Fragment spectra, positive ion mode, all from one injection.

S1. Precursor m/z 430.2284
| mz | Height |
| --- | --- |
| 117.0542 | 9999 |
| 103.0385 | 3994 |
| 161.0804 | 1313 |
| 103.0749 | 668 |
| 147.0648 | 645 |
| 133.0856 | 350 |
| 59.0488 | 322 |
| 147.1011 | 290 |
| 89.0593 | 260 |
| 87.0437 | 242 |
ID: Likely COC(=O)COCCOCCOCCOCCOCCOCCOCC(=O)O (C17H32O11, [M+NH4]+). Class: Carboxylic acids and derivatives. Confidence 0.74. Observed at 240 s.
Chance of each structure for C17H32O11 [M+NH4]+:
COC(=O)COCCOCCOCCOCCOCCOCCOCC(=O)O (0.74)
something else (0.26)
Annotated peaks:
m/z 103.0385 C4H7O3+
m/z 103.0749 C5H11O2+
m/z 117.0542 C5H9O3+ (*CCOCC(=O)OC)
m/z 147.0648 C6H11O4+
m/z 161.0804 C7H13O4+ (*CCOCCOCC(=O)OC)

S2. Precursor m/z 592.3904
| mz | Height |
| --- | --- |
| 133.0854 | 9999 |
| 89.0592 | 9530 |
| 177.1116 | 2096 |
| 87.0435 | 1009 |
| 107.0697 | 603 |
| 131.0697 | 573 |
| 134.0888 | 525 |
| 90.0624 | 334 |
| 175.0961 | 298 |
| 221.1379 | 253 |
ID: Ion C26H58NO13+, likely [M+NH4]+ of C26H54O13; structure open. Class: Organooxygen compounds. Confidence 0.77. Observed at 241 s.
Chance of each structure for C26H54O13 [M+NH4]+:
CCOCCOCCOCCOCCOCCOCCOCCOCCOCCOCCOCCOCCO (0.43)
OCCOCCOCCOCCOCCOCCCCOCCOCCOCCOCCOCCOCCO (0.05)
something else (0.52)
Annotated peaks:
m/z 87.0435 C4H7O2+
m/z 89.0592 C4H9O2+
m/z 107.0697 C4H11O3+
m/z 131.0697 C6H11O3+
m/z 133.0854 C6H13O3+
m/z 177.1116 C8H17O4+

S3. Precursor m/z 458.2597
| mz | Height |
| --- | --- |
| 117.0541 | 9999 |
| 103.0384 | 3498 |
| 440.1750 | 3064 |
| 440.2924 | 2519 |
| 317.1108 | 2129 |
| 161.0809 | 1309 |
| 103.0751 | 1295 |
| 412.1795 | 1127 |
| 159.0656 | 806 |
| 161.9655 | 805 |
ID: Ion C19H40NO11+, likely [M+NH4]+ of C19H36O11; structure open. Confidence 0.71. Observed at 241 s.
Chance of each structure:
NOCCOCCOCCOCCOCCOCCOCCOCCOCCC(=O)O as [M+H]+ (0.12)
COC(=O)COCCOCCOCCOCCOCCOCCOCCOC(C)=O as [M+NH4]+ (0.06)
something else (0.82)
Annotated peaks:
m/z 103.0384 C4H7O3+
m/z 103.0751 C5H11O2+
m/z 117.0541 C5H9O3+
m/z 159.0656 C7H11O4+
m/z 161.0809 C7H13O4+
m/z 161.9655 C3NO7+

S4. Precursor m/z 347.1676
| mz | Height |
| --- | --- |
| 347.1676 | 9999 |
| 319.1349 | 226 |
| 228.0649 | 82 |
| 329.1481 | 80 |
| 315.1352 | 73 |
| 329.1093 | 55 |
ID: Best ion formula, uncertain: C14H28NaO8+. Another ion of the same compound would help confirm this. Observed at 242 s.

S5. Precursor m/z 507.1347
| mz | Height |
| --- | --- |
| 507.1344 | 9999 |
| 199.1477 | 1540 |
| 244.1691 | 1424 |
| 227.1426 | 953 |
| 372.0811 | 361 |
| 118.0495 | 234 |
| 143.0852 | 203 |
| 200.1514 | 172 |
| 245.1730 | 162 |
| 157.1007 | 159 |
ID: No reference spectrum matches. No formula scored well. Small ions: 157.1007 C12H13+, 143.0852 C11H11+, 118.0495 C4H8NO3+. Observed at 243 s.

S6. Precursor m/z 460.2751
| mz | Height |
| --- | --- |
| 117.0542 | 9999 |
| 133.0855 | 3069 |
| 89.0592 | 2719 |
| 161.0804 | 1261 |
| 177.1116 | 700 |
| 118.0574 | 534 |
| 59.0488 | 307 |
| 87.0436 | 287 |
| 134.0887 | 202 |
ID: Likely COC(=O)COCCOCCOCCOCCOCCOCCOCCOCCO (C19H38O11, [M+NH4]+). Class: Carboxylic acids and derivatives. Confidence 0.74. Observed at 248 s.
Chance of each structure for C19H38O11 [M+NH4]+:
COC(=O)COCCOCCOCCOCCOCCOCCOCCOCCO (0.74)
O=C(O)CCOCCOCCOCCOCCOCCOCCOCCOCCO (0.05)
something else (0.21)
Annotated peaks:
m/z 89.0592 C4H9O2+ (*CCOCCO)
m/z 117.0542 C5H9O3+
m/z 133.0855 C6H13O3+ (*CCOCCOCCO)
m/z 161.0804 C7H13O4+
m/z 177.1116 C8H17O4+ (*CCOCCOCCOCCO)

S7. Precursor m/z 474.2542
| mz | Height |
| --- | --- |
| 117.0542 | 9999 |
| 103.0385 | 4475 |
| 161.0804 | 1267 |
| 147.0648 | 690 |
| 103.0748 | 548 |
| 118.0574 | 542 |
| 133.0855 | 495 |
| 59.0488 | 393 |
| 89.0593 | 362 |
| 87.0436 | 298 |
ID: Likely COC(=O)COCCOCCOCCOCCOCCOCCOCCOCC(=O)O (C19H36O12, [M+NH4]+). Class: Carboxylic acids and derivatives. Confidence 0.72. Observed at 251 s.
Chance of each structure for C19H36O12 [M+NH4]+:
COC(=O)COCCOCCOCCOCCOCCOCCOCCOCC(=O)O (0.72)
something else (0.28)
Annotated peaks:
m/z 103.0385 C4H7O3+
m/z 103.0748 C5H11O2+
m/z 117.0542 C5H9O3+ (*CCOCC(=O)OC)
m/z 133.0855 C6H13O3+
m/z 147.0648 C6H11O4+
m/z 161.0804 C7H13O4+ (*CCOCCOCC(=O)OC)

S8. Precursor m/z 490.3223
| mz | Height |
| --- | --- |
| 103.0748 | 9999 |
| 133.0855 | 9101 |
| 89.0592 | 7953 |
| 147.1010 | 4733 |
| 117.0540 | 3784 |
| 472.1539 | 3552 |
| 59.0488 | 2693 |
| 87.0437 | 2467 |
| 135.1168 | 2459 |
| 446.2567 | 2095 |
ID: Best ion formula, uncertain: C21H48NO11+. Confidence 0.83. Observed at 255 s.
Annotated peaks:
m/z 59.0488 C3H7O+
m/z 87.0437 C4H7O2+
m/z 89.0592 C4H9O2+
m/z 103.0748 C5H11O2+
m/z 117.0540 C5H9O3+
m/z 133.0855 C6H13O3+
m/z 135.1168 C10H15+
m/z 147.1010 C7H15O3+
m/z 446.2567 C18H40NO11+ (C3H8 lost)

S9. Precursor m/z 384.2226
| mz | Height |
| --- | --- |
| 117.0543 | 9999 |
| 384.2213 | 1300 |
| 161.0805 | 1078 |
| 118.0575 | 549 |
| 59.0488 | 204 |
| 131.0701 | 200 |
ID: Tentatively CCOC(=O)CCOCCOCCOCCOCCOCC(=O)OC (C16H30O9, [M+NH4]+). Class: Carboxylic acids and derivatives. Confidence 0.66. Observed at 256 s.
Chance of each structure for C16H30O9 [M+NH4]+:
CCOC(=O)CCOCCOCCOCCOCCOCC(=O)OC (0.66)
something else (0.34)
Annotated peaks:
m/z 117.0543 C5H9O3+
m/z 161.0805 C7H13O4+
m/z 384.2213 C16H34NO9+ precursor

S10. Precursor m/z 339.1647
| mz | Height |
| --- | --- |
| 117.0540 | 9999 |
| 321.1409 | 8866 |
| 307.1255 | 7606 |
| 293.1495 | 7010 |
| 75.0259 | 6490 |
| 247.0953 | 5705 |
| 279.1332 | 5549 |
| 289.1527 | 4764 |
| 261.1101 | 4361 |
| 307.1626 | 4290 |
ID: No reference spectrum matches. No formula scored well. Small ions: 117.0540 C5H9O3+. Observed at 256 s.

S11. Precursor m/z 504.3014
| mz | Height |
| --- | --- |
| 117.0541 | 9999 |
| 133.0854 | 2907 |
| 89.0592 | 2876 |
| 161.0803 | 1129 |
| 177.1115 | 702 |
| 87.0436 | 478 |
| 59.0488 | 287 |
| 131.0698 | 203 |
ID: Likely COC(=O)COCCOCCOCCOCCOCCOCCOCCOCCOCCO (C21H42O12, [M+NH4]+). Class: Carboxylic acids and derivatives. Confidence 0.79. Observed at 258 s.
Chance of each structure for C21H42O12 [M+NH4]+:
COC(=O)COCCOCCOCCOCCOCCOCCOCCOCCOCCO (0.79)
something else (0.21)
Annotated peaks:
m/z 87.0436 C4H7O2+
m/z 89.0592 C4H9O2+ (*CCOCCO)
m/z 117.0541 C5H9O3+
m/z 133.0854 C6H13O3+ (*CCOCCOCCO)
m/z 161.0803 C7H13O4+
m/z 177.1115 C8H17O4+ (*CCOCCOCCOCCO)

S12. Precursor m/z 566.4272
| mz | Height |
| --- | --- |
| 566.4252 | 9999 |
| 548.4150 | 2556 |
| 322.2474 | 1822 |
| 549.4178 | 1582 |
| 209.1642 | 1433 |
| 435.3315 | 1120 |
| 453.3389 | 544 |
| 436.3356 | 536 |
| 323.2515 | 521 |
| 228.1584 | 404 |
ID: Ion C30H56N5O5+, likely [M+H]+ of C30H55N5O5; structure open. Confidence 0.84. Observed at 260 s.
Chance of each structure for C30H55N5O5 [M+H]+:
O=C1CCCCCNC(=O)CCCCCNC(=O)CCCCCNC(=O)CCCCCNC(=O)CCCCCN1 (0.45)
something else (0.55)
Annotated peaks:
m/z 209.1642 C12H21N2O+
m/z 228.1584 C12H22NO3+
m/z 322.2474 C18H32N3O2+
m/z 435.3315 C24H43N4O3+ (C6H13NO2 lost)
m/z 548.4150 C30H54N5O4+ (H2O lost)
m/z 566.4252 C30H56N5O5+ precursor

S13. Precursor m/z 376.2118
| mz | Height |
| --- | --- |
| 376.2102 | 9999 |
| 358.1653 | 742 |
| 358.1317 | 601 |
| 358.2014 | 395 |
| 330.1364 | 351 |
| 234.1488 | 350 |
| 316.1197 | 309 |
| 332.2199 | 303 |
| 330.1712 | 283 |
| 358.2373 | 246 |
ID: Reads as metal adduct ion. Confidence 0.59. Observed at 262 s.

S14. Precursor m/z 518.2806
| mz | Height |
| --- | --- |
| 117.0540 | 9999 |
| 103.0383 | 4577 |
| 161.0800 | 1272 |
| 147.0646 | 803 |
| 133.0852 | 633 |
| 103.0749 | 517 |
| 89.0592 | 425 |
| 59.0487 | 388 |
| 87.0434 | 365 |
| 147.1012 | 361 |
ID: Tentatively COC(=O)COCCOCCOCCOCCOCCOCCOCCOCCOCC(=O)O (C21H40O13, [M+NH4]+). Class: Carboxylic acids and derivatives. Confidence 0.67. Observed at 263 s.
Chance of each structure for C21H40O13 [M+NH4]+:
COC(=O)COCCOCCOCCOCCOCCOCCOCCOCCOCC(=O)O (0.67)
something else (0.33)
Annotated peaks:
m/z 89.0592 C4H9O2+
m/z 103.0383 C4H7O3+
m/z 103.0749 C5H11O2+
m/z 117.0540 C5H9O3+
m/z 133.0852 C6H13O3+
m/z 147.0646 C6H11O4+
m/z 161.0800 C7H13O4+

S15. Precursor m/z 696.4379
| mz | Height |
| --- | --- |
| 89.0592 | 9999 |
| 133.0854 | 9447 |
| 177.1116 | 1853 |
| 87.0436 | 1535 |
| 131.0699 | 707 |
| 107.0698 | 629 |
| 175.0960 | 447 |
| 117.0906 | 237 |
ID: Likely HO-PEG15-OH, OCCOCCOCCOCCOCCOCCOCCOCCOCCOCCOCCOCCOCCOCCOCCO (C30H62O16, [M+NH4]+). Class: Organooxygen compounds. Confidence 0.89. Observed at 265 s.
Chance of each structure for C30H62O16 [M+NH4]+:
HO-PEG15-OH, OCCOCCOCCOCCOCCOCCOCCOCCOCCOCCOCCOCCOCCOCCOCCO (0.89)
something else (0.11)
Annotated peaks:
m/z 87.0436 C4H7O2+
m/z 89.0592 C4H9O2+ (*CCOCCO)
m/z 107.0698 C4H11O3+ (*OCCOCCO)
m/z 131.0699 C6H11O3+
m/z 133.0854 C6H13O3+ (*CCOCCOCCO)
m/z 175.0960 C8H15O4+
m/z 177.1116 C8H17O4+ (*CCOCCOCCOCCO)

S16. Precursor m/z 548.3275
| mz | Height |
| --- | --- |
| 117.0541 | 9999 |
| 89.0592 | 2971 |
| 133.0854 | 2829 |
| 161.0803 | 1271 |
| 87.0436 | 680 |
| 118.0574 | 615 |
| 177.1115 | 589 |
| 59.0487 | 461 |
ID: Likely COC(=O)COCCOCCOCCOCCOCCOCCOCCOCCOCCOCCO (C23H46O13, [M+NH4]+). Class: Carboxylic acids and derivatives. Confidence 0.73. Observed at 269 s.
Chance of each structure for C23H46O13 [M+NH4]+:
COC(=O)COCCOCCOCCOCCOCCOCCOCCOCCOCCOCCO (0.73)
O=C(O)CCOCCOCCOCCOCCOCCOCCOCCOCCOCCOCCO (0.04)
something else (0.23)
Annotated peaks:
m/z 59.0487 C3H7O+
m/z 87.0436 C4H7O2+
m/z 89.0592 C4H9O2+ (*CCOCCO)
m/z 117.0541 C5H9O3+
m/z 133.0854 C6H13O3+ (*CCOCCOCCO)
m/z 161.0803 C7H13O4+
m/z 177.1115 C8H17O4+ (*CCOCCOCCOCCO)

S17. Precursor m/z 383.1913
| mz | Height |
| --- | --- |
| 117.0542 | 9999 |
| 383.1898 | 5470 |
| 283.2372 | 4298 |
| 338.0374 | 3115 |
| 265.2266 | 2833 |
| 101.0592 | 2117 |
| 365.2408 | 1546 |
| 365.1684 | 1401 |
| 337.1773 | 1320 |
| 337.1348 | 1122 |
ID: Composition C16H31O10+; not identified further. A better scan would help confirm this. Observed at 272 s.

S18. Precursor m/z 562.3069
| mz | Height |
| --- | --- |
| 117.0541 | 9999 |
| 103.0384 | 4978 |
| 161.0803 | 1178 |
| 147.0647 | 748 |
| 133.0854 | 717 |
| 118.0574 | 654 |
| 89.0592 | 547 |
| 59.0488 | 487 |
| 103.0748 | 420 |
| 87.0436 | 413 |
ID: Tentatively COC(=O)COCCOCCOCCOCCOCCOCCOCCOCCOCCOCC(=O)O (C23H44O14, [M+NH4]+). Class: Carboxylic acids and derivatives. Confidence 0.63. Observed at 273 s.
Chance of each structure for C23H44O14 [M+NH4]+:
COC(=O)COCCOCCOCCOCCOCCOCCOCCOCCOCCOCC(=O)O (0.63)
something else (0.37)
Annotated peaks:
m/z 59.0488 C3H7O+
m/z 87.0436 C4H7O2+
m/z 89.0592 C4H9O2+
m/z 103.0384 C4H7O3+
m/z 103.0748 C5H11O2+
m/z 117.0541 C5H9O3+
m/z 133.0854 C6H13O3+
m/z 147.0647 C6H11O4+
m/z 161.0803 C7H13O4+

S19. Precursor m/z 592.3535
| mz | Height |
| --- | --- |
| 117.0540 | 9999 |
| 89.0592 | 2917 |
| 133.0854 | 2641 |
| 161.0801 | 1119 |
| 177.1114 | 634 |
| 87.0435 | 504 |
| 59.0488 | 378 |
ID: Likely COC(=O)COCCOCCOCCOCCOCCOCCOCCOCCOCCOCCOCCO (C25H50O14, [M+NH4]+). Class: Carboxylic acids and derivatives. Confidence 0.74. Observed at 276 s.
Chance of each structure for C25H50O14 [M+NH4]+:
COC(=O)COCCOCCOCCOCCOCCOCCOCCOCCOCCOCCOCCO (0.74)
something else (0.26)
Annotated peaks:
m/z 87.0435 C4H7O2+
m/z 89.0592 C4H9O2+ (*CCOCCO)
m/z 117.0540 C5H9O3+
m/z 133.0854 C6H13O3+ (*CCOCCOCCO)
m/z 161.0801 C7H13O4+
m/z 177.1114 C8H17O4+ (*CCOCCOCCOCCO)

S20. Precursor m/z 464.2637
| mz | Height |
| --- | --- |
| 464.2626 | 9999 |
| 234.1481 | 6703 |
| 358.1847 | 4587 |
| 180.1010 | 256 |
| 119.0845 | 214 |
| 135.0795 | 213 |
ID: Best ion formula, uncertain: C25H38NO7+. Confidence 0.54. Observed at 280 s.
Annotated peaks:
m/z 234.1481 C14H20NO2+
m/z 358.1847 C17H28NO7+ (C8H10 lost)
m/z 464.2626 C25H38NO7+ precursor

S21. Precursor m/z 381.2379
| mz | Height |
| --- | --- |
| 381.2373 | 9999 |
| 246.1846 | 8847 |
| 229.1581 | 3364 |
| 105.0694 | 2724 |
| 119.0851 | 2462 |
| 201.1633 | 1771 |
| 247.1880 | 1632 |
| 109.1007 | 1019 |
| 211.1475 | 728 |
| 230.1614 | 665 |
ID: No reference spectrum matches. Tentative formulas, best first: C20H33N2O5+, score 0.90. Top candidate: [M+H]+ of C20H32N2O5. Under C20H33N2O5+: fragment formulas: 246.1846 C16H24NO+, 229.1581 C16H21O+, 201.1633 C15H21+, 119.0851 C9H11+, 109.1007 C8H13+, 105.0694 C8H9+. Observed at 280 s.

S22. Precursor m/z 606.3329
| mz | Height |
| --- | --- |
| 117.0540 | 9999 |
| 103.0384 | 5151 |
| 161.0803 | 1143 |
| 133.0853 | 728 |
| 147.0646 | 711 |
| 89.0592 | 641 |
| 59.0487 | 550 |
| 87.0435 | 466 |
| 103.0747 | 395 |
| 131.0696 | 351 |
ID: Likely COC(=O)COCCOCCOCCOCCOCCOCCOCCOCCOCCOCCOCC(=O)O (C25H48O15, [M+NH4]+). Class: Carboxylic acids and derivatives. Confidence 0.71. Observed at 282 s.
Chance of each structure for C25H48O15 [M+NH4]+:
COC(=O)COCCOCCOCCOCCOCCOCCOCCOCCOCCOCCOCC(=O)O (0.71)
something else (0.29)
Annotated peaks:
m/z 59.0487 C3H7O+
m/z 87.0435 C4H7O2+
m/z 89.0592 C4H9O2+
m/z 103.0384 C4H7O3+
m/z 117.0540 C5H9O3+ (*CCOCC(=O)OC)
m/z 133.0853 C6H13O3+
m/z 147.0646 C6H11O4+
m/z 161.0803 C7H13O4+ (*CCOCCOCC(=O)OC)

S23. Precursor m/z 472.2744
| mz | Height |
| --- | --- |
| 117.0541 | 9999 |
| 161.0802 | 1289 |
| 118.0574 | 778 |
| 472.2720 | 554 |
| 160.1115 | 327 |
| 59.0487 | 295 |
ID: Ion C20H42NO11+, likely [M+NH4]+ of C20H38O11; structure open. Confidence 0.88. Observed at 283 s.
Chance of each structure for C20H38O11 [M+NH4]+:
CCOC(=O)CCOCCOCCOCCOCCOCCOCCOCC(=O)OC (0.09)
COC(=O)COCCOCCOCCOCCOCCOCCOCCOCC(C)=O (in silico) (0.05)
COC(=O)CCCOCCOCCOCCOCCOCCOCCOCC(=O)OC (in silico) (0.03)
something else (0.83)
Annotated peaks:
m/z 117.0541 C5H9O3+
m/z 161.0802 C7H13O4+
m/z 472.2720 C20H42NO11+ precursor

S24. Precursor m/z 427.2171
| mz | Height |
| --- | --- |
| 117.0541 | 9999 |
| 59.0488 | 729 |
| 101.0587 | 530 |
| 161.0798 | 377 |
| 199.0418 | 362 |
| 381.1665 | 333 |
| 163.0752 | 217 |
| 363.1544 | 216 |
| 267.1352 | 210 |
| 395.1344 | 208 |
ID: Ion C18H35O11+, likely [M+H]+ of C18H34O11; structure open. Class: Carboxylic acids and derivatives. Confidence 0.73. Observed at 285 s.
Chance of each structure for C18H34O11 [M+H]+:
COC(=O)COCCOCCOCCOCCOCCOCCOCC(=O)OC (0.39)
O=C(O)CCOCCOCCOCCOCCOCCOCCOCCC(=O)O (0.27)
something else (0.34)
Annotated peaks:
m/z 59.0488 C3H7O+
m/z 101.0587 C5H9O2+
m/z 117.0541 C5H9O3+

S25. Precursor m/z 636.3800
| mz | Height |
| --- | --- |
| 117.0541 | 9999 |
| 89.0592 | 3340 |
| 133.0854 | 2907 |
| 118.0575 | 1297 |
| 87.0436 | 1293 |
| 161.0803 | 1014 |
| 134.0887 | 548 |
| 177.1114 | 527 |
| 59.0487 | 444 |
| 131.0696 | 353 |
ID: Likely COC(=O)COCCOCCOCCOCCOCCOCCOCCOCCOCCOCCOCCOCCO (C27H54O15, [M+NH4]+). Class: Carboxylic acids and derivatives. Confidence 0.73. Observed at 285 s.
Chance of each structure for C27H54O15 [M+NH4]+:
COC(=O)COCCOCCOCCOCCOCCOCCOCCOCCOCCOCCOCCOCCO (0.73)
O=C(O)CCOCCOCCOCCOCCOCCOCCOCCOCCOCCOCCOCCOCCO (0.06)
something else (0.21)
Annotated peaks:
m/z 59.0487 C3H7O+
m/z 87.0436 C4H7O2+
m/z 89.0592 C4H9O2+ (*CCOCCO)
m/z 117.0541 C5H9O3+
m/z 133.0854 C6H13O3+ (*CCOCCOCCO)
m/z 161.0803 C7H13O4+
m/z 177.1114 C8H17O4+ (*CCOCCOCCOCCO)

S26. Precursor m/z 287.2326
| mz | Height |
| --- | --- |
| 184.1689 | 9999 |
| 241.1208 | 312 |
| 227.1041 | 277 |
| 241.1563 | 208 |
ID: Best ion formula, uncertain: C15H31N2O3+. Class: Carboxylic acids and derivatives. Confidence 0.67. Observed at 287 s.
Chance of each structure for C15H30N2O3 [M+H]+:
carboxymethyl-dimethyl-[3-(octanoylamino)propyl]azanium, CCCCCCCC(=O)NCCC[N+](C)(C)CC(=O)[O-] (0.49)
something else (0.51)
Annotated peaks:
m/z 184.1689 C11H22NO+ (C4H9NO2 lost)

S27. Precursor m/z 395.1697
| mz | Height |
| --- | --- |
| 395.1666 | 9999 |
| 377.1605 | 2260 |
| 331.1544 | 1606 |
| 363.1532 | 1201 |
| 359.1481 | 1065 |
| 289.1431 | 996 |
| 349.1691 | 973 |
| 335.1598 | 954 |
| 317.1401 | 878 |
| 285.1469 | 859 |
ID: Ion C20H27O8+, likely [M+H]+ of C20H26O8; structure open. Observed at 288 s.

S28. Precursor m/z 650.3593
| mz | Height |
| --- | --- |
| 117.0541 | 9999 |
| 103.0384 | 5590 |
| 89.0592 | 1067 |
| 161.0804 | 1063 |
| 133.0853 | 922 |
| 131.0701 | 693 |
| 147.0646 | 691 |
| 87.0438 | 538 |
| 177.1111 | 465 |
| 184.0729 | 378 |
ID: Likely COC(=O)COCCOCCOCCOCCOCCOCCOCCOCCOCCOCCOCCOCC(=O)O (C27H52O16, [M+NH4]+). Class: Carboxylic acids and derivatives. Confidence 0.70. Observed at 291 s.
Chance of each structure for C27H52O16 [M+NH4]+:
COC(=O)COCCOCCOCCOCCOCCOCCOCCOCCOCCOCCOCCOCC(=O)O (0.70)
something else (0.30)
Annotated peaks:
m/z 87.0438 C4H7O2+
m/z 89.0592 C4H9O2+
m/z 103.0384 C4H7O3+
m/z 117.0541 C5H9O3+ (*CCOCC(=O)OC)
m/z 131.0701 C6H11O3+
m/z 133.0853 C6H13O3+
m/z 147.0646 C6H11O4+
m/z 161.0804 C7H13O4+ (*CCOCCOCC(=O)OC)
m/z 177.1111 C8H17O4+

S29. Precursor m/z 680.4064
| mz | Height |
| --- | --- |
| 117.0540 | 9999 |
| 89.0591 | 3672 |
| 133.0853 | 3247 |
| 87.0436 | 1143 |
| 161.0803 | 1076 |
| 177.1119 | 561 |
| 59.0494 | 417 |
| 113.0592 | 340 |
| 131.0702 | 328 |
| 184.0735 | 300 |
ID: Tentatively COC(=O)COCCOCCOCCOCCOCCOCCOCCOCCOCCOCCOCCOCCOCCO (C29H58O16, [M+NH4]+). Class: Carboxylic acids and derivatives. Confidence 0.69. Observed at 293 s.
Chance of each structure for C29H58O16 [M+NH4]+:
COC(=O)COCCOCCOCCOCCOCCOCCOCCOCCOCCOCCOCCOCCOCCO (0.69)
O=C(O)CCOCCOCCOCCOCCOCCOCCOCCOCCOCCOCCOCCOCCOCCO (0.03)
something else (0.28)
Annotated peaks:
m/z 59.0494 C3H7O+
m/z 87.0436 C4H7O2+
m/z 89.0591 C4H9O2+
m/z 117.0540 C5H9O3+
m/z 133.0853 C6H13O3+
m/z 161.0803 C7H13O4+
m/z 177.1119 C8H17O4+

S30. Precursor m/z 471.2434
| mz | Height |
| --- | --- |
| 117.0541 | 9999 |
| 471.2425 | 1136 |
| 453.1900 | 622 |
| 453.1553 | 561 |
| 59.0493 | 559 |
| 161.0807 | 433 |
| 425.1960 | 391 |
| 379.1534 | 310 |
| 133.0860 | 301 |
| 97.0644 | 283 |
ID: Ion C20H39O12+, likely [M+H]+ of C20H38O12; structure open. Class: Carboxylic acids and derivatives. Confidence 0.72. Observed at 296 s.
Chance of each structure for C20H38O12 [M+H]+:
COC(=O)COCCOCCOCCOCCOCCOCCOCCOCC(=O)OC (0.39)
O=C(O)CCOCCOCCOCCOCCOCCOCCOCCOCCC(=O)O (0.25)
something else (0.36)
Annotated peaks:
m/z 59.0493 C3H7O+
m/z 117.0541 C5H9O3+
m/z 161.0807 C7H13O4+
m/z 471.2425 C20H39O12+ precursor

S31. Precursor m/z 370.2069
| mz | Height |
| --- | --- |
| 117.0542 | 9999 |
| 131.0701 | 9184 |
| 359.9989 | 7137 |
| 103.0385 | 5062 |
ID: Ion C15H32NO9+, likely [M+NH4]+ of C15H28O9; structure open. Class: Carboxylic acids and derivatives. A better scan would help confirm this. Confidence 0.91. Observed at 300 s.
Chance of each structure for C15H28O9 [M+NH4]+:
CCOC(=O)COCCOCCOCCOCCOCC(=O)OC (in silico) (0.12)
COC(=O)CCOCCOCCOCCOCCOCCC(=O)O (0.03)
something else (0.85)
Annotated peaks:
m/z 103.0385 C4H7O3+
m/z 117.0542 C5H9O3+
m/z 131.0701 C6H11O3+

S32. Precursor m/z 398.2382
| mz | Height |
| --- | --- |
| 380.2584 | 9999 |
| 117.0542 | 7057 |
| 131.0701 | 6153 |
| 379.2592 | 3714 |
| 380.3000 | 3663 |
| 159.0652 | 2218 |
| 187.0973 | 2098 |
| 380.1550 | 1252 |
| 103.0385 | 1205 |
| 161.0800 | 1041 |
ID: Best ion formula, uncertain: C17H36NO9+. The call may need more than this one scan. Observed at 301 s.

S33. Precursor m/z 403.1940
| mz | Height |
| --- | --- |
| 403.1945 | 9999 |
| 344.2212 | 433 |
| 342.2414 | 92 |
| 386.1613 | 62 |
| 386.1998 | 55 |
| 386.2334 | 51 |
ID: Probably not a sample metabolite as such: iron adduct ion, FeC17H37N3O2S+. A better scan would help confirm this. Confidence 0.74. Observed at 302 s.

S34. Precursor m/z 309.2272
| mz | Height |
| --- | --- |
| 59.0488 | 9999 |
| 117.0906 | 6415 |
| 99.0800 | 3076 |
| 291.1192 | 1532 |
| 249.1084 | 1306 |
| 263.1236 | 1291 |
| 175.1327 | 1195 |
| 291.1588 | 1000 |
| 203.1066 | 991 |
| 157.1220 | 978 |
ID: Tentatively PPG (5), CC(O)COC(C)COC(C)COC(C)COC(C)CO (C15H32O6, [M+H]+). Class: Organooxygen compounds. Confidence 0.52. Observed at 302 s.
Chance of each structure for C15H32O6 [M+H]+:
PPG (5), CC(O)COC(C)COC(C)COC(C)COC(C)CO (0.52)
CC(O)COC(C)COCC(C)OCC(C)OCC(C)O (0.08)
something else (0.40)
Annotated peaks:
m/z 59.0488 C3H7O+
m/z 99.0800 C6H11O+
m/z 117.0906 C6H13O2+ (C9H20O4 lost)
m/z 157.1220 C9H17O2+ (C6H16O4 lost)
m/z 175.1327 C9H19O3+ (C6H14O3 lost)

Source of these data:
Source given for the study: environmental samples
Mass spectrometer: LTQ Orbitrap Elite
Preparation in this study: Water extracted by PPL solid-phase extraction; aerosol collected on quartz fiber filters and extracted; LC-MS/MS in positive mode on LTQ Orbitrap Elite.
Site: Imperial Beach
Method: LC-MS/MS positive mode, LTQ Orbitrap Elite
Setting: surf zone
Extract: PPL solid-phase extraction
Latitude and longitude as deposited: 32.58 N, 117.13 W
Material: seawater or river water
Dataset: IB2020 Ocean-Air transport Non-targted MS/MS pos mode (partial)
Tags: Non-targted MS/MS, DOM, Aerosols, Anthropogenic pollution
